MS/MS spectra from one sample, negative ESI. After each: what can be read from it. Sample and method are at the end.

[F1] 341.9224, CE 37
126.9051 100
Likely inorganic or metal-containing ion. Confidence 0.65. RT 1215 s.

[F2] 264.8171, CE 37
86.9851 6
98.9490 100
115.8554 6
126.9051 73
Likely inorganic or metal-containing ion. Confidence 0.65. RT 1216 s.

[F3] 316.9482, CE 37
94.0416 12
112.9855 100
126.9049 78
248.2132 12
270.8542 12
Likely inorganic or metal-containing ion. Confidence 0.65. The spectrum may be mixed. RT 1217 s.

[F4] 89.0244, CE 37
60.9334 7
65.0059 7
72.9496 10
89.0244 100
Tentative composition C3H5O3-. RT 1220 s.

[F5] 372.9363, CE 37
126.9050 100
Likely inorganic or metal-containing ion. Confidence 0.65. RT 1222 s.

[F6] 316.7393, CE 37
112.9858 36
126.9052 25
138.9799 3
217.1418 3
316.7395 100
Likely inorganic or metal-containing ion. Confidence 0.65. RT 1224 s.

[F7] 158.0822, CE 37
60.0061 15
72.0455 100 C3H6NO- (C4H6O2 lost)
134.8647 13
C7H12NO3-; most likely C7H13NO3 as [M-H]-. No structure assigned. Confidence 0.78. RT 1230 s.

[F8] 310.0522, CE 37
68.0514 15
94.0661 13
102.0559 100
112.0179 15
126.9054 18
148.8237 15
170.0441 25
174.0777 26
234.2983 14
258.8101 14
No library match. Candidate ion formulas, none certain: C8H12N3O10- (score 0.14, explains 40%). RT 1230 s.

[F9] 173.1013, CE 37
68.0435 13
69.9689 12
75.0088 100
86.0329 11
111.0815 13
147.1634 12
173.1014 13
C8H14NO3-; most likely C8H15NO3 as [M-H]-. No structure assigned. The selected precursor is its M+1 isotope peak. Confidence 0.91. RT 1232 s.

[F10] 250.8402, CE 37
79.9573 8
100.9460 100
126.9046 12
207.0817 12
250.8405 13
Likely inorganic or metal-containing ion. Confidence 0.80. RT 1234 s.

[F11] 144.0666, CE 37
58.0296 100 C2H4NO- (C4H6O2 lost)
83.8833 19
102.0561 66 C4H8NO2- (C2H2O lost)
[M-H]- of C6H11NO3; a weak lead is 4-acetamidobutanoate, CC(=O)NCCCC(=O)O or something close to it. Confidence 0.52. RT 1237 s.
Ranked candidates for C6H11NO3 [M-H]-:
4-acetamidobutanoate, CC(=O)NCCCC(=O)O (0.41)
2-acetamidobutanoic acid, CCC(NC(C)=O)C(=O)O (0.17)
not listed (0.42)

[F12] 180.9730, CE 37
54.8473 18
72.8505 17
84.3763 18
101.9461 18
112.9854 100 C2F3O2- (CHNaO2 lost)
C3HF3NaO4-; most likely C2HF3O2 as [M-H+HCOONa]-. No structure assigned. Another ion of the same compound would help confirm this. Confidence 0.79. RT 1237 s.

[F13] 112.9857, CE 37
68.9957 100 CF3- (CO2 lost)
C2F3O2-; most likely C2HF3O2 as [M-H]-. No structure assigned. Likely class: Carboxylic acids and derivatives. Confidence 0.91. RT 1238 s.
Ranked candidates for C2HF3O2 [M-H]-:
Trifluoroacetic acid, O=C(O)C(F)(F)F (0.50)
2,2-difluoro-2-hydroxyacetyl fluoride, O=C(F)C(O)(F)F (0.06)
not listed (0.44)

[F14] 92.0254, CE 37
65.0144 100 C3HN2- (HCN lost)
92.0254 21 precursor
C4H2N3-; most likely C4H3N3 as [M-H]-. No structure assigned. Likely class: Organonitrogen compounds. Confidence 0.99. RT 1243 s.
Ranked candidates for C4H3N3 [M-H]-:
2-(aminomethylidene)propanedinitrile, N#CC(C#N)=CN (0.29)
2-aminobut-2-enedinitrile, N#CC=C(N)C#N (0.05)
1H-pyrazole-4-carbonitrile, N#Cc1cn[nH]c1 (0.04)
not listed (0.62)

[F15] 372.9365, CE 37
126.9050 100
Likely inorganic or metal-containing ion. Confidence 0.65. RT 1247 s.

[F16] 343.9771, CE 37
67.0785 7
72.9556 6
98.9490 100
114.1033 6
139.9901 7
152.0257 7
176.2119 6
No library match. Candidate ion formulas, none certain: C13H5ClF2NO6- (score 0.13, explains 40%). RT 1249 s.

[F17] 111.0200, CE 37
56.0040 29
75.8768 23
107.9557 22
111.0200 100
The ion is C4H3N2O2-. RT 1252 s.

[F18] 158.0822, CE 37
71.9082 21
72.0457 100 C3H6NO- (C4H6O2 lost)
113.0015 18
114.0931 22 C6H12NO- (CO2 lost)
140.0728 24
C7H12NO3-; most likely C7H13NO3 as [M-H]-. No structure assigned. Confidence 0.88. RT 1256 s.
Ranked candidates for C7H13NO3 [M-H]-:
4-oxo-4-(propylamino)butanoic acid, CCCNC(=O)CCC(=O)O (0.13)
6-hydroxyiminoheptanoic acid, CC(CCCCC(=O)O)=NO (in silico) (0.09)
4-oxo-4-(propan-2-ylamino)butanoic acid, CC(C)NC(=O)CCC(=O)O (0.08)
not listed (0.70)

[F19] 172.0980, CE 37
66.1505 18
75.0088 100 C2H3O3- (C6H11N lost)
80.1575 18
99.5733 17
111.0816 17 C7H11O- (CH3NO2 lost)
154.9475 27
C8H14NO3-; most likely C8H15NO3 as [M-H]-. No structure assigned. Confidence 0.88. RT 1257 s.

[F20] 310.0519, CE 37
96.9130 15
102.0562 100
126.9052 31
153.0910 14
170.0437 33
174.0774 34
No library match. Formula: undetermined. RT 1260 s.

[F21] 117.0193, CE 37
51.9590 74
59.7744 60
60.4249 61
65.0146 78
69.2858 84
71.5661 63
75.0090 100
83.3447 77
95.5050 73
C4H5O4-; most likely C4H6O4 as [M-H]-. No structure assigned. Much of the strong signal is not assigned to this ion. The spectrum may be mixed. RT 1261 s.

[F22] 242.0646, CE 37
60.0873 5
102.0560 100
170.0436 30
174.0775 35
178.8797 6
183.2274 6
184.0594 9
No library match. Formula: undetermined. RT 1262 s.

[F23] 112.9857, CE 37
68.9958 100 CF3- (CO2 lost)
84.9907 6 CF3O- (CO lost)
[M-H]- of C2HF3O2, probably Trifluoroacetic acid, O=C(O)C(F)(F)F. Confidence 0.80. RT 1263 s.
Ranked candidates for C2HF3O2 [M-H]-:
Trifluoroacetic acid, O=C(O)C(F)(F)F (0.80)
not listed (0.20)

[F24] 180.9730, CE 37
61.2968 17
112.9857 100 C2F3O2- (CHNaO2 lost)
133.8427 16
157.3211 18
[M-H+HCOONa]- of C2HF3O2, probably Trifluoroacetic acid, O=C(O)C(F)(F)F. Another ion of the same compound would help confirm this. Confidence 0.70. RT 1263 s.

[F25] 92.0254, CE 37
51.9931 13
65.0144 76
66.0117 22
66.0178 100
C4H2N3-; most likely C4H3N3 as [M-H]-. No structure assigned. Much of the strong signal is not assigned to this ion. RT 1268 s.

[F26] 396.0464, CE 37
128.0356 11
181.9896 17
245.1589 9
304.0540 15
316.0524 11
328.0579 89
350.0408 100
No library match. Candidate ion formulas, none certain: C16H12F2N3O5S- (score 0.15, explains 92%). Losses from the precursor: CH2O2 to 350.0408. RT 1271 s.

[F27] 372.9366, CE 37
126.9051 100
Likely inorganic or metal-containing ion. Confidence 0.65. RT 1273 s.

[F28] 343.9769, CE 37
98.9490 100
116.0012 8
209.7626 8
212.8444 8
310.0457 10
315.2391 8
Likely inorganic or metal-containing ion. Confidence 0.65. RT 1274 s.

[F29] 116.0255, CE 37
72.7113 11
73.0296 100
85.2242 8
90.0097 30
The ion is C6H2N3-. A better scan would help confirm this. Much of the strong signal is not assigned to this ion. The spectrum may be mixed. RT 1278 s.

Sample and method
Sample origin: Mus musculus
MS platform: Thermo Q Exactive Plus Orbitrap
Preparation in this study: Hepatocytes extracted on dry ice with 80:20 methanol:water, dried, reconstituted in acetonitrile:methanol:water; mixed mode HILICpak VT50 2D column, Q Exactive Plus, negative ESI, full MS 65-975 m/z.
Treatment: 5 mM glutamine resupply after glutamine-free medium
Material: primary hepatocytes
Time: 60 min after glutamine
Genotype: GLS2 knockout
Sample: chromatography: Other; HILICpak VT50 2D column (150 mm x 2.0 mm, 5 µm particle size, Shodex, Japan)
Project: GLS2KO vs WT mouse hepatocytes
